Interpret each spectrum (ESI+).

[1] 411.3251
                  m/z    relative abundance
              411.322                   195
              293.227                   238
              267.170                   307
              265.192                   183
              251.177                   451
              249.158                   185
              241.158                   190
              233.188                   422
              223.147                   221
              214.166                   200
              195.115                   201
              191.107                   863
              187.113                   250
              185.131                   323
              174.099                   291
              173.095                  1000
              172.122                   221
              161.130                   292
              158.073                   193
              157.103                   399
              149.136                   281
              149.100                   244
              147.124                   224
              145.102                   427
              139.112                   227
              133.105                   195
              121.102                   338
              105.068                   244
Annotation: Tentative composition C28H43O2+. Retention time: 7.3 min.

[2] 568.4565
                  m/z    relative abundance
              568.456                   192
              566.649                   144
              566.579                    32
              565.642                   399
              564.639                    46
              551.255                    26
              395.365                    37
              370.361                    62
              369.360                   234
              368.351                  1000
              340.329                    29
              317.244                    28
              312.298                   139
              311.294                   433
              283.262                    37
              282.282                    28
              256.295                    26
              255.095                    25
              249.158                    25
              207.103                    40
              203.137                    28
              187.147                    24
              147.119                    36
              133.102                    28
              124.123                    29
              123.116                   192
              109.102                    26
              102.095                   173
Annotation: C33H62NO6+; most likely C33H61NO6 as [M+H]+. No structure assigned. Class: Fatty Acyls. A better scan would help confirm this. Retention time: 7.4 min.
Fragment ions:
  123.116 = C9H15+
  311.294 = C20H39O2+
  368.351 = C23H46NO2+
  568.456 = precursor
Possible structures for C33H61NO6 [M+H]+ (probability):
  CCCCCCCCCCCCCCCCCC(=O)OCCN1C(C)(C)CC(OC(=O)CCC(=O)O)CC1(C)C (in silico), p=0.20
  other, p=0.80

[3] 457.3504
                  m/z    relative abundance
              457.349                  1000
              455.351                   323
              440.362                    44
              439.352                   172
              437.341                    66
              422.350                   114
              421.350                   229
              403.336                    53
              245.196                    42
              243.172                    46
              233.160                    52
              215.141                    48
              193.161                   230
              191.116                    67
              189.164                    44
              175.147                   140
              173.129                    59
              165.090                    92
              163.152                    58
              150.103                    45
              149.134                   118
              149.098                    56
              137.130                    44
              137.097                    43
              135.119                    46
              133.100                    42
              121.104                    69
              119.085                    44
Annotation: Fragments with one fitting formula: 137.097 C9H13O+, 119.085 C9H11+. Retention time: 7.4 min.

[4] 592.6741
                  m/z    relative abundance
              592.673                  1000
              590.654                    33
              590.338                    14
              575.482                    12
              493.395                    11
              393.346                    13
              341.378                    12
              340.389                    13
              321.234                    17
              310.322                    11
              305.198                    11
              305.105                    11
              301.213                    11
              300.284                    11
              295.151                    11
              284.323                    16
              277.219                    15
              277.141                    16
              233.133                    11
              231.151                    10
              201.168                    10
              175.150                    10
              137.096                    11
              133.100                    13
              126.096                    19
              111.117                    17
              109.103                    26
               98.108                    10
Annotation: The ion is C41H86N+. A better scan would help confirm this. Retention time: 7.5 min.

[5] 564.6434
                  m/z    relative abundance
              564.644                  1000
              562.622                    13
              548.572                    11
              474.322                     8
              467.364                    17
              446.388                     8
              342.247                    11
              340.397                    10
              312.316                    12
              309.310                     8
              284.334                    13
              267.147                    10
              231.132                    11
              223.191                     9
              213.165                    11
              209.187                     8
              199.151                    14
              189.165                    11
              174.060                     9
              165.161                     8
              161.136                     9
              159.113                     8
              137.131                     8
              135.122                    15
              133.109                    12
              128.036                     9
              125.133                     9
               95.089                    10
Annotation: Tentative composition C39H82N+. A better scan would help confirm this. Retention time: 7.5 min.

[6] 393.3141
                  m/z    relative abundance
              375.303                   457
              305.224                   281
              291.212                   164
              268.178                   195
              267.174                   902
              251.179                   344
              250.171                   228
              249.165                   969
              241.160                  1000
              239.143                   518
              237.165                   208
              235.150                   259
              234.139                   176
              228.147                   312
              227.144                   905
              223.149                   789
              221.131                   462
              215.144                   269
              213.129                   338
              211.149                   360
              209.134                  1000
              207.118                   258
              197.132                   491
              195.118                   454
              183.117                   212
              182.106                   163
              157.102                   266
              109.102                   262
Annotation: Tentative composition C28H41O+. Retention time: 7.6 min.
Fragment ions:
  109.102 = C8H13+
  157.102 = C12H13+
  183.117 = C14H15+
  195.118 = C15H15+
  207.118 = C16H15+
  211.149 = C16H19+
  213.129 = C15H17O+
  215.144 = C15H19O+
  223.149 = C17H19+
  227.144 = C16H19O+
  235.150 = C18H19+
  237.165 = C18H21+
  239.143 = C17H19O+
  241.160 = C17H21O+
  249.165 = C19H21+
  250.171 = C19H22+•
  251.179 = C19H23+
  267.174 = C19H23O+
  291.212 = C22H27+
  375.303 = C28H39+ (loss of H2O)

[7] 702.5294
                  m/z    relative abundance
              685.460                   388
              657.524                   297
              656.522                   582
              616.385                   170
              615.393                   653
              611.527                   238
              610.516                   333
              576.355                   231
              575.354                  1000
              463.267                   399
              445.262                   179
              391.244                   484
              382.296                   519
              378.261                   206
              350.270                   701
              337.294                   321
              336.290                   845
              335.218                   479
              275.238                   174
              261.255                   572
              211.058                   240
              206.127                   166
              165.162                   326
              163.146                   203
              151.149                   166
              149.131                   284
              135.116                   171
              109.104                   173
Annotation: Fragments with one fitting formula: 151.149 C11H19+, 135.116 C10H15+. Retention time: 7.6 min.

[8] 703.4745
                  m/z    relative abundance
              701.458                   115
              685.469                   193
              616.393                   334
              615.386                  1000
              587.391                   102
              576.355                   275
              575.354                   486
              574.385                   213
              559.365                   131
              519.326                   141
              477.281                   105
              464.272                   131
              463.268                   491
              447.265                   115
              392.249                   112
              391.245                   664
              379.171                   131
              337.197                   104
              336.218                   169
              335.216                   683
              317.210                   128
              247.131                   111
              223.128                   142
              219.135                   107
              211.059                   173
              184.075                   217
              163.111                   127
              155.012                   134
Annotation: Tentative composition C39H68NaO9+. Retention time: 7.7 min.
Fragment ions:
  211.059 = C8H12NaO5+
  247.131 = C13H20NaO3+
  337.197 = C26H25+
  391.245 = C21H36NaO5+
  477.281 = C25H42NaO7+
  574.385 = C32H55NaO7+•
  575.354 = C31H52NaO8+
  587.391 = C33H56NaO7+
  615.386 = C34H56NaO8+ (loss of C5H12O)
  616.393 = C34H57NaO8+•
  685.469 = C39H66NaO8+ (loss of H2O)

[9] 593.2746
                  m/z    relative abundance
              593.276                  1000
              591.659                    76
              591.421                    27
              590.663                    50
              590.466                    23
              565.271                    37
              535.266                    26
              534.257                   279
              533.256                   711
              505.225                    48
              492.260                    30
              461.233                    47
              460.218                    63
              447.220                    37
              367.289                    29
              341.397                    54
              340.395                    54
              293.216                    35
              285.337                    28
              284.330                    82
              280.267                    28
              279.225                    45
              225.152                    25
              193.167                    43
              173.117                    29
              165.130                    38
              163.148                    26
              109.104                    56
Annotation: Tentative composition C35H37N4O5+. Retention time: 7.7 min.
Fragment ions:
  173.117 = C9H17O3+
  193.167 = C7H21N4O2+
  447.220 = C29H27N4O+
  505.225 = C31H29N4O3+ (loss of C4H8O2)
  533.256 = C33H33N4O3+ (loss of C2H4O2)
  593.276 = precursor

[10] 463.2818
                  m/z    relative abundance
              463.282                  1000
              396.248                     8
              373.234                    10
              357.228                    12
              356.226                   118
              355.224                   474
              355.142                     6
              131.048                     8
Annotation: C28H40NaO4+; most likely C28H40O4 as [M+Na]+. No structure assigned. Retention time: 7.7 min.
Fragment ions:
  355.224 = C21H32NaO3+
  463.282 = precursor
Possible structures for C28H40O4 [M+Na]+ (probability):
  Jiangxienone, CC(C)C(C)C=CC(C)C1CCC2C(=CC(=O)OC3(C)CCC=CC3=O)C(=O)CCC21C, p=0.48
  other, p=0.52

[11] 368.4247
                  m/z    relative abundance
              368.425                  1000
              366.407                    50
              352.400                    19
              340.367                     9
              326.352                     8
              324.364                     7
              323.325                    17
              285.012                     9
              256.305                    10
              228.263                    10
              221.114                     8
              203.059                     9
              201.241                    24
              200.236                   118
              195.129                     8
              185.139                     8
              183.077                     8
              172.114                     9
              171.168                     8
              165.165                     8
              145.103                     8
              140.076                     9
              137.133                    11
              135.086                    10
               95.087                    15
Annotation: The ion is C25H54N+. A better scan would help confirm this. Retention time: 7.7 min.

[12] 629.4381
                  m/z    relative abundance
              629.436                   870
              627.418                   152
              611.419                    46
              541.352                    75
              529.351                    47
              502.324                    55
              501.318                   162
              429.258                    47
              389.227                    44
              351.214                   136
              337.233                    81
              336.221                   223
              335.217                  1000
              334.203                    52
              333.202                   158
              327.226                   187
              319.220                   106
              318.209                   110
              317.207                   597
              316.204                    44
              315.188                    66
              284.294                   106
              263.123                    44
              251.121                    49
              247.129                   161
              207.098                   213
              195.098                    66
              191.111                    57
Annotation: Tentative composition C36H62NaO7+. This spectrum alone may not be enough to confirm it. Retention time: 7.8 min.

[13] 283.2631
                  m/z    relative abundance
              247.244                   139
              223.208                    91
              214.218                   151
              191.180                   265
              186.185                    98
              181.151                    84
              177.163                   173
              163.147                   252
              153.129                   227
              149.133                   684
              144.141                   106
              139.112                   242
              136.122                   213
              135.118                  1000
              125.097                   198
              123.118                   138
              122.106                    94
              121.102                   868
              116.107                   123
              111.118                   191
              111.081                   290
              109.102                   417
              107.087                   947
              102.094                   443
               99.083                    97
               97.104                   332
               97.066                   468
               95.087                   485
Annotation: Likely the lipid FA 18:1 (C18H34O2, [M+H]+). Retention time: 7.8 min.
Fragment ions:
  107.087 = C8H11+
  109.102 = C8H13+
  111.081 = C7H11O+
  111.118 = C8H15+
  121.102 = C9H13+
  135.118 = C10H15+
  139.112 = C9H15O+
  149.133 = C11H17+
  247.244 = C18H31+ (loss of 2 H2O)

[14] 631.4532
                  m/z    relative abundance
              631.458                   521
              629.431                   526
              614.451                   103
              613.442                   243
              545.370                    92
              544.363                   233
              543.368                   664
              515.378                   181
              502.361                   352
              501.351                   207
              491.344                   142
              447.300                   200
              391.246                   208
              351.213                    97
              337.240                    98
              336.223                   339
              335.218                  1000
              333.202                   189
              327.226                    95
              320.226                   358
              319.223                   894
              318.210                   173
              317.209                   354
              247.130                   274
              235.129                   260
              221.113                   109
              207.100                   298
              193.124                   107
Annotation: No confident match or formula. Retention time: 7.8 min.

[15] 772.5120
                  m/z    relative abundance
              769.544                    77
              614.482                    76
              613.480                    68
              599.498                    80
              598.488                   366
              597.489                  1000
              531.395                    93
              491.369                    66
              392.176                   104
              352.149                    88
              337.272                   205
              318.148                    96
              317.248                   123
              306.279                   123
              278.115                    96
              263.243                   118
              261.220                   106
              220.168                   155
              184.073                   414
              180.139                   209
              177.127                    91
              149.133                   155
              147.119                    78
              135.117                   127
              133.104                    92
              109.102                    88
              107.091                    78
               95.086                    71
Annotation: Likely the lipid PS 35:3 (C41H74NO10P, [M+H]+). Retention time: 7.9 min.
Fragment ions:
  95.086 = C7H11+
  109.102 = C8H13+
  135.117 = C10H15+
  149.133 = C11H17+
  177.127 = C12H17O+
  180.139 = C11H18NO+
  184.073 = C5H15NO4P+
  278.115 = C11H21NO5P+
  306.279 = C20H36NO+
  317.248 = C21H33O2+
  392.176 = C21H29O5P+•
  531.395 = C33H56O3P+
  614.482 = C38H64NO5+

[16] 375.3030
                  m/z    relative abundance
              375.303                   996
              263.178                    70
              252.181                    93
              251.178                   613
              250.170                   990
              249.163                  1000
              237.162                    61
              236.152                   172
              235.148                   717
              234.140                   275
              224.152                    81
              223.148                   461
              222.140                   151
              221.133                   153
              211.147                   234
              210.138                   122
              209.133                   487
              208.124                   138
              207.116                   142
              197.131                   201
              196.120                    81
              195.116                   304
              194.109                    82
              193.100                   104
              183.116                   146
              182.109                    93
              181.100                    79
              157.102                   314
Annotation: Tentative composition C28H39+. A better scan would help confirm this. Retention time: 7.9 min.
Fragment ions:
  157.102 = C12H13+
  183.116 = C14H15+
  209.133 = C16H17+
  211.147 = C16H19+
  221.133 = C17H17+
  222.140 = C17H18+•
  223.148 = C17H19+
  234.140 = C18H18+•
  235.148 = C18H19+
  249.163 = C19H21+
  375.303 = precursor

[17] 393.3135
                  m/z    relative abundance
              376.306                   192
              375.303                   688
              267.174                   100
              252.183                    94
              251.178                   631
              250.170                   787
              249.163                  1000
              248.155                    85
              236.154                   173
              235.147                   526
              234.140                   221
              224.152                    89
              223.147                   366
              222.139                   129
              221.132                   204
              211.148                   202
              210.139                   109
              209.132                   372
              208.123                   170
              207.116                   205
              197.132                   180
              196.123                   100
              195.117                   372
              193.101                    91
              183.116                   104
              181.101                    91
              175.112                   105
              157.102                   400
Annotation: Tentative composition C28H41O+. Retention time: 7.9 min.
Fragment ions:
  157.102 = C12H13+
  175.112 = C12H15O+
  181.101 = C14H13+
  183.116 = C14H15+
  193.101 = C15H13+
  195.117 = C15H15+
  197.132 = C15H17+
  207.116 = C16H15+
  209.132 = C16H17+
  211.148 = C16H19+
  221.132 = C17H17+
  234.140 = C18H18+•
  235.147 = C18H19+
  249.163 = C19H21+
  267.174 = C19H23O+

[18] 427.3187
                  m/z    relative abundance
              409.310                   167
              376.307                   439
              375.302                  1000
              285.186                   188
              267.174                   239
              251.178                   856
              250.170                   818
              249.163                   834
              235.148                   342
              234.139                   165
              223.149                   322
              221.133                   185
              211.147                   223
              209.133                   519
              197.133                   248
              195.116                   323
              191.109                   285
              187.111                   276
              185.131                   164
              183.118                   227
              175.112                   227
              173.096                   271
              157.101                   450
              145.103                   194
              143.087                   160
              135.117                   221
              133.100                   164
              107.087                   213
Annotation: The ion is C28H43O3+. A better scan would help confirm this. Retention time: 8.0 min.

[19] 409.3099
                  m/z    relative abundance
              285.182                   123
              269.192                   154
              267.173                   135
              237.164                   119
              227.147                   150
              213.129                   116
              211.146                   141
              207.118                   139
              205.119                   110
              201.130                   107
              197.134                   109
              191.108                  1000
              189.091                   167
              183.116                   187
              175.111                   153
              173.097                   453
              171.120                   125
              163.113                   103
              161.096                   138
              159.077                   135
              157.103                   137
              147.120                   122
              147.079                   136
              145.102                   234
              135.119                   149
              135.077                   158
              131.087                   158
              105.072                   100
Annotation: Tentative composition C28H41O2+. A better scan would help confirm this. Retention time: 8.0 min.
Fragment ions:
  145.102 = C11H13+
  161.096 = C11H13O+
  163.113 = C11H15O+
  173.097 = C12H13O+
  183.116 = C14H15+
  189.091 = C12H13O2+
  191.108 = C12H15O2+
  207.118 = C16H15+
  213.129 = C15H17O+
  237.164 = C18H21+
  269.192 = C19H25O+

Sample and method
Species: Trachymyrmex septentrionalis fungus garden with fungus
Mass spectrometer: maXis
Sample metadata: extract: dichloromethane-methanol 2:1; method: C18 reverse phase, ESI positive, maXis Q-TOF; strain: JKS1884; material: fungus garden
Title: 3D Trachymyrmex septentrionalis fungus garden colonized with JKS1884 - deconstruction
